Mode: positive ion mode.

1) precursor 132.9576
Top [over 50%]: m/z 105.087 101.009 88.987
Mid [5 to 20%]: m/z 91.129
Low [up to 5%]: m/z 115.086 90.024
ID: Reads as inorganic or metal-containing ion. A better scan would help confirm this. Estimated probability 0.73. RT 635 s.

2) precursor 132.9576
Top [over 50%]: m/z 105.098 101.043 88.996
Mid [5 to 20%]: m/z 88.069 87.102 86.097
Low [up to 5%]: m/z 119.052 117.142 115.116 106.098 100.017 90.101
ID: Reads as inorganic or metal-containing ion. A better scan would help confirm this. Estimated probability 0.63. RT 636 s.

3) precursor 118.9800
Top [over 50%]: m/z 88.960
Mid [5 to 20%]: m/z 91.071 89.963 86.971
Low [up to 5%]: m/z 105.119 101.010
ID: Reads as inorganic or metal-containing ion. Estimated probability 0.80. RT 634 s.

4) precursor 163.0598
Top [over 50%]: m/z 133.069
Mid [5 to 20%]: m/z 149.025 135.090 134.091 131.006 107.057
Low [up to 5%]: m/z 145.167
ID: Tentative composition C6H11O5+. A better scan would help confirm this. Much of the strong signal is not assigned to this ion. RT 636 s.

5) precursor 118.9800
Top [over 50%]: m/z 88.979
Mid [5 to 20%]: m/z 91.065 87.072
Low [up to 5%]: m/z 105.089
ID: Reads as inorganic or metal-containing ion. A better scan would help confirm this. Estimated probability 0.78. RT 636 s.

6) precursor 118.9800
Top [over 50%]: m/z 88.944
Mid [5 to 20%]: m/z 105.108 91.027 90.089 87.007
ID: Reads as inorganic or metal-containing ion. A better scan would help confirm this. Estimated probability 0.78. RT 635 s.

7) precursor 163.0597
Top [over 50%]: m/z 133.050 [C5H9O4+]
Mid [5 to 20%]: m/z 149.067 135.143 134.061 131.055 107.117
Low [up to 5%]: m/z 121.099 89.126
ID: Tentative composition C6H11O5+. A better scan would help confirm this. Estimated probability 0.75. RT 634 s.

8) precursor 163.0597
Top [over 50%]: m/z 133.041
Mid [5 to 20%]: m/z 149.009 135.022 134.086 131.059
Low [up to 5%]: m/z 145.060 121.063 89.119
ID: Tentative composition C6H11O5+. A better scan would help confirm this. Much of the strong signal is not assigned to this ion. RT 635 s.

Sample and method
Species: Homo sapiens
Acquired on: LTQ Orbitrap Velos (Thermo Scientific)
Material: maternal plasma
Dataset: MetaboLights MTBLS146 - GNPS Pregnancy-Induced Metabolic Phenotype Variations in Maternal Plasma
